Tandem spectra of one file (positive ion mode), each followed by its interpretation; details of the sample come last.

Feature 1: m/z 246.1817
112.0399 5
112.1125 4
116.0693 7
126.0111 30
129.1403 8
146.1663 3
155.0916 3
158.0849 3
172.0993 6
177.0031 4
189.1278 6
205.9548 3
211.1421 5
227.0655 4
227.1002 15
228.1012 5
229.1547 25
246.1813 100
Losses from the precursor: NH3 to 229.1547. Formula: undetermined. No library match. Elutes at 0.5 min.

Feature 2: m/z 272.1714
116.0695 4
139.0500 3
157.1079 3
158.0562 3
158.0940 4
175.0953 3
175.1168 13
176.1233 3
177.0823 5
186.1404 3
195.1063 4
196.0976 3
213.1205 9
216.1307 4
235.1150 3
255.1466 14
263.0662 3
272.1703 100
Tentative composition C11H22N5O3+. Another ion of the same compound would help confirm this. Elutes at 0.6 min.

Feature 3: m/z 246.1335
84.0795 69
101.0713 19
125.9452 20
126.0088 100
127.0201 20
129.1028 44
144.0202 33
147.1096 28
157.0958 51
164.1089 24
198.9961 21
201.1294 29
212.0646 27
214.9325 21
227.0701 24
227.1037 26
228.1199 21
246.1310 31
Composition C11H20NO5+; not identified further. This scan alone may not settle the call. Elutes at 0.9 min.

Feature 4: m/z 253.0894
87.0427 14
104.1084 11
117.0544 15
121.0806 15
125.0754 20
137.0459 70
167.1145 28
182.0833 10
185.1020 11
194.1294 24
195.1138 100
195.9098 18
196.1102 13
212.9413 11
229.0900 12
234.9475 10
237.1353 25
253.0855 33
By mass alone: 117.0544 C5H9O3+. Formula: undetermined. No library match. Elutes at 1.2 min.

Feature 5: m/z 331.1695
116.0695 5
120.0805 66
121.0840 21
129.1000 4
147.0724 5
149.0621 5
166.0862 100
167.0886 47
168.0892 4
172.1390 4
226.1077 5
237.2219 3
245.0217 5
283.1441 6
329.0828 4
The ion at 166.0862 would be the monomer if this is a proton-bound dimer. By mass alone: 166.0862 C9H12NO2+, 120.0805 C8H10N+. Formula: undetermined. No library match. Elutes at 1.3 min.

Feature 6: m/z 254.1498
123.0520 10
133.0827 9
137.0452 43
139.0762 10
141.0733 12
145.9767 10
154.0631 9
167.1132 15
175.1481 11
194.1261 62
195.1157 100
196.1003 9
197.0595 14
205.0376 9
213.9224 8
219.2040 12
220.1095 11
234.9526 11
Composition C12H20N3O3+; not identified further. This scan alone may not settle the call. Elutes at 1.4 min.

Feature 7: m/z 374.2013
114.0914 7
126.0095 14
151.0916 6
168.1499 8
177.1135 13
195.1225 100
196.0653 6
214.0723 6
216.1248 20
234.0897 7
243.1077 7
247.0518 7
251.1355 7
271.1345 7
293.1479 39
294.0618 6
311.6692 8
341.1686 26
By mass alone: 168.1499 C9H18N3+, 114.0914 C6H12NO+. Formula: undetermined. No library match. Elutes at 2.2 min.

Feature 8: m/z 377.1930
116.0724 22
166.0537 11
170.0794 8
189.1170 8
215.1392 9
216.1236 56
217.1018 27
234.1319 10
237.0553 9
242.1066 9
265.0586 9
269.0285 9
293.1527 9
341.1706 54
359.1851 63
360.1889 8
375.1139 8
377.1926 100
Losses from the precursor: 2 H2O to 341.1706, C6H10O5 to 215.1392. Formula: undetermined. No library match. Elutes at 2.3 min.

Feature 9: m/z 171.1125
126.0911 100 C7H12NO+
127.0939 6
154.0853 50 C8H12NO2+
171.1123 7 precursor
Tentative composition C8H15N2O2+. Another ion of the same compound would help confirm this. Confidence 0.80. Elutes at 2.4 min.

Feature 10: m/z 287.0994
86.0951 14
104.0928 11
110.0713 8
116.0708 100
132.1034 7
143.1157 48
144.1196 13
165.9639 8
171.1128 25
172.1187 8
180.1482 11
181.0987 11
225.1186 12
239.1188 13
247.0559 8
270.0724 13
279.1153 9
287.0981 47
Tentative composition C13H16N2NaO4+. Another ion of the same compound would help confirm this. Elutes at 2.6 min.

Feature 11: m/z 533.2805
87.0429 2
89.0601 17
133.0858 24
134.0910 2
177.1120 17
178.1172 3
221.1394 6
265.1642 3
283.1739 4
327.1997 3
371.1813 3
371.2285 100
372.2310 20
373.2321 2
Ion C22H45O14+, likely [M+H]+ of C22H44O14; structure open. Elutes at 2.6 min.

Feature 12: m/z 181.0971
120.0809 4 C8H10N+
122.0848 9
135.0915 23 C8H11N2+
136.0957 3
137.0816 2
137.1072 84 C8H13N2+
138.1091 5
181.0972 100 precursor
Composition C9H13N2O2+; not identified further. This scan alone may not settle the call. Confidence 0.91. Elutes at 2.9 min.

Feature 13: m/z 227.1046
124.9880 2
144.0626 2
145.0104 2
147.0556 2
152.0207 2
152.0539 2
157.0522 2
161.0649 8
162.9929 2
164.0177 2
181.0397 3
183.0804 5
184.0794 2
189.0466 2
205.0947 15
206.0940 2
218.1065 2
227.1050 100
Formula: undetermined. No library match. Elutes at 2.9 min.

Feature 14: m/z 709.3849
89.0591 28 C4H9O2+
90.0635 3
107.0697 2
133.0864 32
134.0908 3
164.0684 2
177.1130 15
230.0904 2
265.1641 3
309.1927 3
310.1903 2
327.1902 2
415.2689 2
547.3325 100 C24H51O13+
548.3392 33
548.7879 2
549.3368 11
602.0341 3
Tentative composition C30H61O18+. Confidence 0.73. Elutes at 3.0 min.
Candidates for C30H60O18 [M+H]+, with the chance of each: OCCOCCOCCOCCOCCOCCOCCOCCOCCOCCOCCOCCOC1OC(CO)C(O)C(O)C1O (in silico): 0.14; none of these: 0.86

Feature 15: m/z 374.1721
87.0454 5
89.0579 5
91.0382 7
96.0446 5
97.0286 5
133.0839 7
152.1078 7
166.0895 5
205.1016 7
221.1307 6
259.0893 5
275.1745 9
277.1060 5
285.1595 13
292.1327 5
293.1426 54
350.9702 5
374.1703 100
By mass alone: 97.0286 C5H5O2+, 96.0446 C5H6NO+. Formula: undetermined. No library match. Elutes at 3.0 min.

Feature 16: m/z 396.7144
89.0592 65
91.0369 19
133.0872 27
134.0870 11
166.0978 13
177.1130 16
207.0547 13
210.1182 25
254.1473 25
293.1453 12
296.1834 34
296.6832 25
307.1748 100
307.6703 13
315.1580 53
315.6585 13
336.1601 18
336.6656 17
By mass alone: 166.0978 C8H12N3O+, 89.0592 C4H9O2+. Formula: undetermined. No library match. Elutes at 3.0 min.

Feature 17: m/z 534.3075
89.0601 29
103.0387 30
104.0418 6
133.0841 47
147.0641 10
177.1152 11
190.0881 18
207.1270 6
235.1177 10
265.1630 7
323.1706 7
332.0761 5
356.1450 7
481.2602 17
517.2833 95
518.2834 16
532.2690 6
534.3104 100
By mass alone: 103.0387 C4H7O3+, 89.0601 C4H9O2+. Formula: undetermined. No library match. Elutes at 3.1 min.

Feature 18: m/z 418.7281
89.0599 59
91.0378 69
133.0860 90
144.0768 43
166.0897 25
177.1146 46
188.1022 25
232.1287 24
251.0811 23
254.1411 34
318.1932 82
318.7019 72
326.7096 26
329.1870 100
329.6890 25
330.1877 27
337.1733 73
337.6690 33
By mass alone: 144.0768 C5H10N3O2+, 89.0599 C4H9O2+. Formula: undetermined. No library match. Elutes at 3.1 min.

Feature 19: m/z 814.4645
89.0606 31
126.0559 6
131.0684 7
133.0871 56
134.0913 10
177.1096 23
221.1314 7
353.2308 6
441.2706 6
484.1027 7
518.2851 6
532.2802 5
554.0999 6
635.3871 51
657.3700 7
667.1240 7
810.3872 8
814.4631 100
Tentative composition C34H72NO20+. Elutes at 3.1 min.

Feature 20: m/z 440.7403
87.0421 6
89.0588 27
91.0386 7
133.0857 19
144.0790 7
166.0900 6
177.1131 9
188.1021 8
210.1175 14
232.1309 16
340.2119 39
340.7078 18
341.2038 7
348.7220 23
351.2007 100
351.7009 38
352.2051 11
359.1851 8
By mass alone: 91.0386 C3H7O3+. Formula: undetermined. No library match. Elutes at 3.2 min.

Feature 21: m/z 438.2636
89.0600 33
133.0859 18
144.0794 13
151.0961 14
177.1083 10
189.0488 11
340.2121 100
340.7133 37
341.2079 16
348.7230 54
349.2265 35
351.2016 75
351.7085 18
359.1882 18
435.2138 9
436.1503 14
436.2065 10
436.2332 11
By mass alone: 151.0961 C6H15O4+, 89.0600 C4H9O2+. Formula: undetermined. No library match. Elutes at 3.2 min.

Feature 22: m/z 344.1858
133.0852 8
151.0755 20 C9H11O2+
158.0719 12 C11H10O+•
159.0840 5
165.0625 7
174.0645 6
176.0735 5
189.0917 33 C12H13O2+
190.0945 7
192.1021 100 C11H14NO2+
193.1032 20
218.0797 6
238.1005 6
281.1138 5
296.1353 9
327.1565 26
342.1301 6
344.1864 70 precursor
Tentative composition C20H26NO4+. This spectrum alone may not be enough to confirm it. Confidence 0.63. Elutes at 3.4 min.

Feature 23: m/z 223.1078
119.0518 2
120.0801 4 C8H10N+
122.0845 2
135.0857 3
135.1107 2
136.1004 17
137.0710 2 C7H9N2O+
137.1072 8 C8H13N2+
146.8529 2
149.1053 2
163.0839 2
164.0928 4
165.0956 2
177.1028 19
178.1052 3
179.1181 39 C10H15N2O+
180.1223 6
223.1079 100 precursor
Ion C11H15N2O3+, likely [M+H]+ of C11H14N2O3; structure open. Confidence 0.79. Elutes at 3.5 min.

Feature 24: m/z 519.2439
87.0427 29
89.0591 100 C4H9O2+
103.0370 11
124.0783 14
133.0852 93
146.0971 11
147.0562 8
149.0227 28 C8H5O3+
155.0998 10
164.1055 11
177.1124 43
178.1172 10
193.0495 98 C10H9O4+
221.1432 13
237.0772 19
265.1548 8
516.2891 14
516.7834 9
Ion C24H39O12+, likely [M+H]+ of C24H38O12; structure open. Class: Benzene and substituted derivatives. Confidence 0.76. Elutes at 3.7 min.
Candidates for C24H38O12 [M+H]+, with the chance of each: O=C(OCCOCCOCCOCCO)c1ccc(C(=O)OCCOCCOCCOCCO)cc1: 0.21; O=C(OCCOCCOCCOCCO)c1ccccc1C(=O)OCCOCCOCCOCCO: 0.12; none of these: 0.67

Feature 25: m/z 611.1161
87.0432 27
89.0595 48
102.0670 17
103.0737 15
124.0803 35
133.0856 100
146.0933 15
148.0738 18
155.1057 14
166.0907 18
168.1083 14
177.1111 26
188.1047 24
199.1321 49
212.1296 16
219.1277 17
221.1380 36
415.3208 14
By mass alone: 89.0595 C4H9O2+. Formula: undetermined. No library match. Elutes at 4.3 min.

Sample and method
Organism or sample type: Homo sapiens
Instrument: maXis
Preparation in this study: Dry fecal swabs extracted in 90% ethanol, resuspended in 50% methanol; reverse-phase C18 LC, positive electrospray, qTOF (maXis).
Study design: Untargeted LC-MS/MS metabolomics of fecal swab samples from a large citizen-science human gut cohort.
Clinical group: unhealthy (not otherwise specified)
Material: feces
Extract: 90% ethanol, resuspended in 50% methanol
Dataset: AmericanGut3K dataset
